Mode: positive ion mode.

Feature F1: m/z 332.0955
**Large (above 20% of base peak)** 105.033 [C7H5O+]; 149.055; 171.064 [C8H11O4+]; 297.061
**Medium (5-20%)** 123.043 [C7H7O2+]; 147.044 [C9H7O2+]; 154.088; 163.063; 165.042; 193.051; 237.070; 264.893; 273.747; 283.038; 309.069; 321.677; 325.854; 330.063
Result: Likely formula C13H14O9 ([M+NH4]+, ion C13H18NO9+). This scan alone may not settle the call. tR 1.2 min.
Ranked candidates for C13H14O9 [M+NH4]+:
- 2-benzoyloxy-3,4,5-trihydroxyhexanedioic acid, O=C(OC(C(=O)O)C(O)C(O)C(O)C(=O)O)c1ccccc1: 40%
- O=C(OC(C(O)C(=O)O)C(O)C(O)C(=O)O)c1ccccc1 (in silico): 3%
- none of these: 57%

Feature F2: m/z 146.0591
**Large (above 20% of base peak)** 118.064 [C8H8N+ (loss of CO)]; 146.059 [C9H8NO+ (precursor)]
**Medium (5-20%)** 117.058
**Small (below 5%)** 119.070; 122.019
Result: Composition C9H8NO+; not identified further. This scan alone may not settle the call. tR 1.3 min.

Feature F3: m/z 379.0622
**Large (above 20% of base peak)** 147.043 [C9H7O2+]; 233.025 [C6H10NaO8+]; 379.061 [C15H16NaO10+ (precursor)]
**Medium (5-20%)** 119.050; 169.024 [C9H6NaO2+]
**Small (below 5%)** 148.047; 187.014; 199.021; 215.014 [C6H8NaO7+]; 234.030; 249.002; 339.108; 345.057; 361.047
Result: [M+Na]+ of C15H16O10; best candidate, uncertain: Coumaroyl + C6H9O8, O=C(C=Cc1ccc(O)cc1)OC(C(=O)O)C(O)C(O)C(O)C(=O)O. tR 1.2 min.
Ranked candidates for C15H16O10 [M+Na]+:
- Coumaroyl + C6H9O8, O=C(C=Cc1ccc(O)cc1)OC(C(=O)O)C(O)C(O)C(O)C(=O)O: 63%
- none of these: 37%

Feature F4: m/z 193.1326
**Large (above 20% of base peak)** 176.106 [C11H14NO+ (loss of NH3)]; 193.132 [C11H17N2O+ (precursor)]
**Medium (5-20%)** 105.032 [C7H5O+ (loss of C4H12N2)]; 134.062; 177.109
**Small (below 5%)** 105.074; 135.046; 173.071; 176.075
Result: [M+H]+ of C11H16N2O; best candidate, uncertain: Aminobutyl benzamide, NCCCCNC(=O)c1ccccc1. Likely class: Benzene and substituted derivatives. This scan alone may not settle the call. tR 1.3 min.
Ranked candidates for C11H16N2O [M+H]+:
- Aminobutyl benzamide, NCCCCNC(=O)c1ccccc1: 63%
- none of these: 37%

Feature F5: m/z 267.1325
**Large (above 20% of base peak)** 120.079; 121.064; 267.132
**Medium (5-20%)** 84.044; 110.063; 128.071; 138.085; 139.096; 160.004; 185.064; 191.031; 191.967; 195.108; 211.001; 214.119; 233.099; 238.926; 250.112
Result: Composition C13H19N2O4+; not identified further. This scan alone may not settle the call. tR 1.2 min.

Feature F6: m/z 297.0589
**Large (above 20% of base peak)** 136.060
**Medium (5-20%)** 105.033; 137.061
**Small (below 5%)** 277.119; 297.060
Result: Tentative composition C13H13O8+. This scan alone may not settle the call. Much of the strong signal is not assigned to this ion. tR 1.4 min.

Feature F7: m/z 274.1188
**Large (above 20% of base peak)** 110.070 [C5H8N3+]; 156.076 [C6H10N3O2+]; 274.117 [C14H16N3O3+ (precursor)]
**Medium (5-20%)** 91.054 [C7H7+]; 111.041; 157.096; 170.057; 177.048; 199.096; 199.123 [C13H15N2+ (loss of CHNO3)]; 228.117; 229.086; 234.943
**Small (below 5%)** 129.103; 147.116 [C11H15+]; 196.063; 208.054; 216.070
Result: [M+H]+ of C14H15N3O3; a weak lead is O=C(Cc1ccccc1)NC(Cc1cnc[nH]1)C(=O)O or something close to it. Likely class: Carboxylic acids and derivatives. tR 1.2 min.
Ranked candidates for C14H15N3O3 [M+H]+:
- O=C(Cc1ccccc1)NC(Cc1cnc[nH]1)C(=O)O: 34%
- none of these: 66%

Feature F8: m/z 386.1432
**Large (above 20% of base peak)** 121.064 [C8H9O+]; 146.059 [C9H8NO+]; 190.048 [C10H8NO3+]; 208.059 [C10H10NO4+]; 386.143 [C17H24NO9+ (precursor)]
**Medium (5-20%)** 128.047; 147.063; 209.063; 308.061
**Small (below 5%)** 138.090 [C8H12NO+]
Result: Likely formula C17H23NO9 ([M+H]+, ion C17H24NO9+). This scan alone may not settle the call. tR 1.1 min.
Ranked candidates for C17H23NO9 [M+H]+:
- NCCc1ccc(OC2OC(COC(=O)CC(=O)O)C(O)C(O)C2O)cc1 (in silico): 18%
- none of these: 82%

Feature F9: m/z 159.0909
**Large (above 20% of base peak)** 132.081 [C9H10N+ (loss of HCN)]; 159.091 [C10H11N2+ (precursor)]
**Medium (5-20%)** 115.053 [C9H7+ (loss of CH4N2)]; 130.063 [C9H8N+ (loss of CH3N)]; 133.086; 142.062
**Small (below 5%)** 93.072; 106.988; 117.059; 125.000; 143.068; 152.005; 153.957
Result: Likely formula C10H10N2 ([M+H]+, ion C10H11N2+). This scan alone may not settle the call. tR 1.3 min.
Ranked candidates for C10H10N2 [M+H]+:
- 1,2,3,4-tetrahydropyrrolo[2,3-b]indole, c1ccc2c3c([nH]c2c1)NCC3: 13%
- none of these: 87%

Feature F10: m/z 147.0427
**Large (above 20% of base peak)** 147.043 [C9H7O2+ (precursor)]
**Medium (5-20%)** 119.048 [C8H7O+ (loss of CO)]
**Small (below 5%)** 84.960; 91.056; 102.058; 105.018; 120.050; 128.082; 129.141; 130.005
Result: Tentative composition C9H7O2+. This scan alone may not settle the call. tR 1.2 min.

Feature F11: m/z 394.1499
**Large (above 20% of base peak)** 189.077; 232.095 [C13H14NO3+]; 394.149 [C19H24NO8+ (precursor)]
**Medium (5-20%)** 171.064 [C8H11O4+]; 190.084 [C11H12NO2+]; 233.099
Result: Likely formula C19H23NO8 ([M+H]+, ion C19H24NO8+). This scan alone may not settle the call. tR 1.3 min.

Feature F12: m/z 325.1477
**Large (above 20% of base peak)** 101.059 [C5H9O2+]; 127.075 [C7H11O2+]; 145.086 [C7H13O3+]; 163.097
**Medium (5-20%)** 83.074; 84.049; 85.028 [C4H5O2+]; 103.043; 146.088; 149.078; 162.053; 202.026; 219.063; 239.033; 241.054 [C7H13O9+ (loss of C6H12)]; 262.969; 274.948; 303.146
Result: Tentative composition C13H25O9+. tR 1.1 min.
Ranked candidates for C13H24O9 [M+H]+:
- COC(=O)CC(CC(C)O)OC1OC(CO)C(O)C(O)C1O: 8%
- COC(CC=O)C(OC1OC(CO)C(O)C(O)C1O)C(C)O: 5%
- none of these: 87%

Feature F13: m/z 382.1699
**Large (above 20% of base peak)** 220.117 [C9H18NO5+]; 380.066
**Medium (5-20%)** 90.054 [C3H8NO2+]; 184.094; 202.108; 221.124; 234.030; 279.074; 335.687; 338.148; 344.238; 362.253; 380.264
**Small (below 5%)** 363.258
Result: [M+H]+ of C15H27NO10; a weak lead is CC(C)(COC1OC(CO)C(O)C(O)C1O)C(O)C(=O)NCCC(=O)O or something close to it. Likely class: Fatty Acyls. This scan alone may not settle the call. tR 1.3 min.
Ranked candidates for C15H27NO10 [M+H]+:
- CC(C)(COC1OC(CO)C(O)C(O)C1O)C(O)C(=O)NCCC(=O)O: 21%
- none of these: 79%

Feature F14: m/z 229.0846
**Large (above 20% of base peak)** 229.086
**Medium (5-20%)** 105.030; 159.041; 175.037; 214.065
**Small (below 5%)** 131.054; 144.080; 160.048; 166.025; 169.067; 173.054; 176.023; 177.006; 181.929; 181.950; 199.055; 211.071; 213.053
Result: Composition C14H13O3+; not identified further. This scan alone may not settle the call. tR 1.2 min.

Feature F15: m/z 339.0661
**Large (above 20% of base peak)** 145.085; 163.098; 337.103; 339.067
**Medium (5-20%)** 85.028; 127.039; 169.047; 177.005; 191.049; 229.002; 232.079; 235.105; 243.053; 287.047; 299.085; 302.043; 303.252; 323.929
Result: Low-mass fragments fit 85.028 C4H5O2+. tR 1.1 min.

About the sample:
Sample origin: Citrus sinensis
Instrument: maXis 4G
Preparation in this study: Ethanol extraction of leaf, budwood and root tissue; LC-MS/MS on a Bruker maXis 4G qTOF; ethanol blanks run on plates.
Strain: Valencia scion
Material: Budwood
Setting: orchard grove
Extract: ethanol
Genotype: rootstock Swingle
Disease rating: 3
Data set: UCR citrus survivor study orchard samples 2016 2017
